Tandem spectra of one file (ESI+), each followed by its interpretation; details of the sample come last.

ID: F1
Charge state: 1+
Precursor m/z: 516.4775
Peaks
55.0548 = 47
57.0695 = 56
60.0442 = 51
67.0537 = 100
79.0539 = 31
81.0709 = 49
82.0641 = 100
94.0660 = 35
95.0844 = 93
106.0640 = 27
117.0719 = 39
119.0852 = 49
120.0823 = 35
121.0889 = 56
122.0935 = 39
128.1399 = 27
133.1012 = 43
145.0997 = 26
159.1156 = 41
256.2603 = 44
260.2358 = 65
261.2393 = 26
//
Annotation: Composition C34H62NO2+; not identified further. This scan alone may not settle the call. It comes off at 623 s.
Peak assignments: 260.2358 C18H30N+; 133.1012 C10H13+; 121.0889 C8H11N+•; 119.0852 C9H11+; 94.0660 C6H8N+; 82.0641 C5H8N+; 79.0539 C6H7+; 67.0537 C5H7+; 60.0442 C2H6NO+; 57.0695 C4H9+; 55.0548 C4H7+

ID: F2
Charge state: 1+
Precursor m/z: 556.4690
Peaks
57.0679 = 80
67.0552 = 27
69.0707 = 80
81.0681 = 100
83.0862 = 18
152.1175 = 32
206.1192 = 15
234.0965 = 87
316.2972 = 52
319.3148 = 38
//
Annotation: Small ions: 152.1175 C8H14N3+, 83.0862 C6H11+, 69.0707 C5H9+. No confident formula. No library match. It comes off at 624 s.

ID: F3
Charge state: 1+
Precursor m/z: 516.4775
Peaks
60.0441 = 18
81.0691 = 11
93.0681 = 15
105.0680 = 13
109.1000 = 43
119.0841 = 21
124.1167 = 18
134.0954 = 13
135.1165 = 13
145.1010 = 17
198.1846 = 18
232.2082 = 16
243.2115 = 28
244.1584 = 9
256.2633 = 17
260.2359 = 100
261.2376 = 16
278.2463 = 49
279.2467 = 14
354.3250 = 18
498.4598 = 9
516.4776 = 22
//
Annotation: Tentative composition C34H62NO2+. Class: Fatty Acyls. It comes off at 624 s.
Peak assignments: 516.4776 precursor; 278.2463 C18H32NO+; 260.2359 C18H30N+; 256.2633 C16H34NO+; 243.2115 C18H27+; 198.1846 C12H24NO+; 145.1010 C11H13+; 135.1165 C10H15+; 134.0954 C9H12N+; 81.0691 C6H9+; 60.0441 C2H6NO+

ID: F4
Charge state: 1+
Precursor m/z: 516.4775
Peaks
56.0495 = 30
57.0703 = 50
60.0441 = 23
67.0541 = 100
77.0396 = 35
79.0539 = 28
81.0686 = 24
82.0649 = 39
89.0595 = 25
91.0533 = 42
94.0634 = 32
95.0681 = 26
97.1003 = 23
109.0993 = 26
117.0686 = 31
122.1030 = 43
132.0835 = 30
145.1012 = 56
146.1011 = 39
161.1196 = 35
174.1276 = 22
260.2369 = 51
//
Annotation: Tentative composition C34H62NO2+. This scan alone may not settle the call. It comes off at 625 s.
Peak assignments: 260.2369 C18H30N+; 174.1276 C12H16N+; 161.1196 C11H15N+•; 145.1012 C11H13+; 97.1003 C7H13+; 91.0533 C7H7+; 82.0649 C5H8N+; 79.0539 C6H7+; 67.0541 C5H7+; 60.0441 C2H6NO+; 57.0703 C4H9+; 56.0495 C3H6N+

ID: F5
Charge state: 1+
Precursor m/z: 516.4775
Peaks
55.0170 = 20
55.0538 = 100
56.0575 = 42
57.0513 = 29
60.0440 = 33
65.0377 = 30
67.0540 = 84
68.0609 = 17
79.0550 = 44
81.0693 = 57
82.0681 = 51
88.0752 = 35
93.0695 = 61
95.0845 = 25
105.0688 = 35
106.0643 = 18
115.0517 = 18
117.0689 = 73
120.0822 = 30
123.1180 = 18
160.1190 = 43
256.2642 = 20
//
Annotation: Tentative composition C34H62NO2+. It comes off at 625 s.
Peak assignments: 256.2642 C16H34NO+; 117.0689 C9H9+; 106.0643 C7H8N+; 93.0695 C7H9+; 88.0752 C4H10NO+; 81.0693 C6H9+; 79.0550 C6H7+; 67.0540 C5H7+; 65.0377 C5H5+; 60.0440 C2H6NO+; 55.0538 C4H7+; 55.0170 C3H3O+

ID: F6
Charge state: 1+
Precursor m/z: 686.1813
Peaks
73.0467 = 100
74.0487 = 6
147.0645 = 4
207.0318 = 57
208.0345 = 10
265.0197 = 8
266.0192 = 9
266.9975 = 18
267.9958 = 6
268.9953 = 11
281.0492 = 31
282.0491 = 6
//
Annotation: Reads as siloxane background ion. It comes off at 626 s.

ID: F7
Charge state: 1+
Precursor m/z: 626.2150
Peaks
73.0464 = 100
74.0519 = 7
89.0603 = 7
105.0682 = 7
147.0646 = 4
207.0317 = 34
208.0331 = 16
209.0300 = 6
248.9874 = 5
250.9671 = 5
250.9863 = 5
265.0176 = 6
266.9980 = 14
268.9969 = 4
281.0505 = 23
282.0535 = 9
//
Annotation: Reads as siloxane background ion. It comes off at 626 s.

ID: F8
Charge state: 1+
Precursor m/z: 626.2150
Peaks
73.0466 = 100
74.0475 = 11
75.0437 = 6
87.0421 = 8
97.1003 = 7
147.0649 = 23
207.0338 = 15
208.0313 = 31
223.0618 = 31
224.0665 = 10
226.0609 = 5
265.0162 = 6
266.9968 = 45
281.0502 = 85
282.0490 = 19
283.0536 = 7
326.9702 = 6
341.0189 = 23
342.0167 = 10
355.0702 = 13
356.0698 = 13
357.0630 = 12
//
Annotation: Small ions: 97.1003 C7H13+, 75.0437 C3H7O2+. No confident formula. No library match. It comes off at 627 s.

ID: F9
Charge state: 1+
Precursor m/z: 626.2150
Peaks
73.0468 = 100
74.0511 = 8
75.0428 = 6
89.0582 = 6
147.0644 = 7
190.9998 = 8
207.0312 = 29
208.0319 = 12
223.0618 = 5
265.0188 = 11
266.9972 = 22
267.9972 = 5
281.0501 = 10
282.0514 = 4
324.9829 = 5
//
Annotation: Reads as siloxane background ion. It comes off at 627 s.

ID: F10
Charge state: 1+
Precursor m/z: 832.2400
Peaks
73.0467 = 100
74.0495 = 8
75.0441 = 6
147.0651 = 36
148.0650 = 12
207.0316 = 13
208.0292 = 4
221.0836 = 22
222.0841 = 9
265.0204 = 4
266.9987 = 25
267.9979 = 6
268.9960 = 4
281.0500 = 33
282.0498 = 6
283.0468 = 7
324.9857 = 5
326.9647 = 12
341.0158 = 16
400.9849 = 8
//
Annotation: Reads as siloxane background ion. It comes off at 628 s.

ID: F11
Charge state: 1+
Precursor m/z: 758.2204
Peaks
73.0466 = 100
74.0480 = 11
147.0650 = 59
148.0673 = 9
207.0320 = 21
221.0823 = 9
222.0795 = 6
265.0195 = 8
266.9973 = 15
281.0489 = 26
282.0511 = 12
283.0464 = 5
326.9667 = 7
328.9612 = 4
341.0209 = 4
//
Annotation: Reads as siloxane background ion. It comes off at 628 s.

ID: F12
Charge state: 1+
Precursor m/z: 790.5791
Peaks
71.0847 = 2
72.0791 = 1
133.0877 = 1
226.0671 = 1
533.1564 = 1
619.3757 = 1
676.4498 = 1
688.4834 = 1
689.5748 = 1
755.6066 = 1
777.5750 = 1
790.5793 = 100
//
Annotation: Probably HexCer 38:3;O3, C44H81NO9, as [M+Na]+. This scan alone may not settle the call. It comes off at 629 s.
Peak assignments: 790.5793 precursor; 777.5750 C43H80NNaO9+•; 689.5748 C43H77O6+; 676.4498 C37H65NaO9+•; 71.0847 C5H11+

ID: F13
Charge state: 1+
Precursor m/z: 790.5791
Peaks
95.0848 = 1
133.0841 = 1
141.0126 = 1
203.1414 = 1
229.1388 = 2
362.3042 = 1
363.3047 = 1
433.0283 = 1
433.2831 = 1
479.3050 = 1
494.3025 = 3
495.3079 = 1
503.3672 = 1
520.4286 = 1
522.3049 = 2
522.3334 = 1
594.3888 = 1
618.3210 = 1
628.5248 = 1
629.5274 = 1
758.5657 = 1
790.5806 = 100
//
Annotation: Mass differences fit C6H10O5 to 628.5248. Small ions: 95.0848 C7H11+. No confident formula. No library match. It comes off at 629 s.

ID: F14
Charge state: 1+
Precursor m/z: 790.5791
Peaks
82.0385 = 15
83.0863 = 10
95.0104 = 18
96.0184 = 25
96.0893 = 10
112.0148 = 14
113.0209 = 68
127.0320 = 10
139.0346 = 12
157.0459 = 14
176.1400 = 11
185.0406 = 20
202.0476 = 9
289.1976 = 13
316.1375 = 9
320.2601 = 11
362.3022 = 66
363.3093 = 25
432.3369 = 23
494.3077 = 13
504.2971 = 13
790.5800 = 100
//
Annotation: Small ions: 96.0184 C3H2N3O+, 83.0863 C6H11+. No confident formula. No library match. It comes off at 629 s.

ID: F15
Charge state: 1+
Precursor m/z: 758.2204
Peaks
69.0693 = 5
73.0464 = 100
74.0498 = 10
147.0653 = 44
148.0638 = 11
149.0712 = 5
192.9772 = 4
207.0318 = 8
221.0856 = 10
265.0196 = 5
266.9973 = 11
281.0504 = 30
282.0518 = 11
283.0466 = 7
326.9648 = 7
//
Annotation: Reads as siloxane background ion. It comes off at 629 s.

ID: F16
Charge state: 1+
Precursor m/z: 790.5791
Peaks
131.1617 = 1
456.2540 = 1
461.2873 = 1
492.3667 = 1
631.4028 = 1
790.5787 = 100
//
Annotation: Probably HexCer 38:3;O3, C44H81NO9, as [M+Na]+. This scan alone may not settle the call. It comes off at 630 s.
Peak assignments: 790.5787 precursor; 461.2873 C25H42NaO6+; 456.2540 C21H39NNaO8+

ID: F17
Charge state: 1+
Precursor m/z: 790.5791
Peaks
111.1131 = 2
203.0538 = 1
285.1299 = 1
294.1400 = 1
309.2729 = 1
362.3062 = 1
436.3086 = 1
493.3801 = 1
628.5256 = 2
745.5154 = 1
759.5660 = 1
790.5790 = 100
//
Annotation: Tentative composition C44H81NNaO9+. It comes off at 631 s.

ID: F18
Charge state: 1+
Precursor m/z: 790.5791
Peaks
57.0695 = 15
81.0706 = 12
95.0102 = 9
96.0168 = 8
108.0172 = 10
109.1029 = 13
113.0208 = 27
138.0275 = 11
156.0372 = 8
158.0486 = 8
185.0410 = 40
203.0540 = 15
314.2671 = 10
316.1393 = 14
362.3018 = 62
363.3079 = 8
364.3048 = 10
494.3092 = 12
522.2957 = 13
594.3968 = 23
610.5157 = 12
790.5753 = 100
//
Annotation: Tentative composition C46H81NO7P+. This scan alone may not settle the call. It comes off at 631 s.

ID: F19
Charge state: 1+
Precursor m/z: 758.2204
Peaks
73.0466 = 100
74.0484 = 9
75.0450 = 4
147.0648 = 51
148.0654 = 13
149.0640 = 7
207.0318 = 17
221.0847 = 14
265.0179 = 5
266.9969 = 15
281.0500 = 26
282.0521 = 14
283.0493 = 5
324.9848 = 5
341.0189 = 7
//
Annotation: Reads as siloxane background ion. It comes off at 631 s.

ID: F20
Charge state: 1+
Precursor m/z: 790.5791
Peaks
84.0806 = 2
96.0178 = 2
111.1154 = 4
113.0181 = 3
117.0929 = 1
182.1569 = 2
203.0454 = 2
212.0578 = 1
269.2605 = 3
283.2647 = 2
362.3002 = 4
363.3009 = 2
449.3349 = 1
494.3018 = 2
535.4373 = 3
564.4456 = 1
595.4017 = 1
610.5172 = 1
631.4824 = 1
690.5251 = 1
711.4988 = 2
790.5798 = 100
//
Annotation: Mass differences fit C6H12O6 to 610.5172. Small ions: 84.0806 C5H10N+. No confident formula. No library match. It comes off at 632 s.

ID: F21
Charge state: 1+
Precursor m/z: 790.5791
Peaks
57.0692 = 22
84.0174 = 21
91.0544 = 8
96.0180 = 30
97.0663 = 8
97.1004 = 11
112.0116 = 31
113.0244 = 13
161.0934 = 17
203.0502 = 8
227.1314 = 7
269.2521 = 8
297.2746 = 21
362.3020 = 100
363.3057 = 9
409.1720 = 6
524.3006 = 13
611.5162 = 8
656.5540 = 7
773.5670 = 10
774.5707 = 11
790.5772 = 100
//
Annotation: Tentative composition C46H81NO7P+. This scan alone may not settle the call. It comes off at 632 s.

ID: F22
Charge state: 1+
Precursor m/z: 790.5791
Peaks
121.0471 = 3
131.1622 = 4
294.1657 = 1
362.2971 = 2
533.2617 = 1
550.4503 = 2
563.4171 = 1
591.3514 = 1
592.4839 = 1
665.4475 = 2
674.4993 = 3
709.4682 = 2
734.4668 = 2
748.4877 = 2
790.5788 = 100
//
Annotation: Tentative composition C46H81NO7P+. This scan alone may not settle the call. It comes off at 633 s.

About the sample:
Sample origin: Tunicata
Mass spectrometer: 6545 Q-TOF LC/MS
Preparation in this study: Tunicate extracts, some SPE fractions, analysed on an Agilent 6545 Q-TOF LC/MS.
Method: Agilent 6545 Q-TOF LC/MS
Material: tunicate
Study: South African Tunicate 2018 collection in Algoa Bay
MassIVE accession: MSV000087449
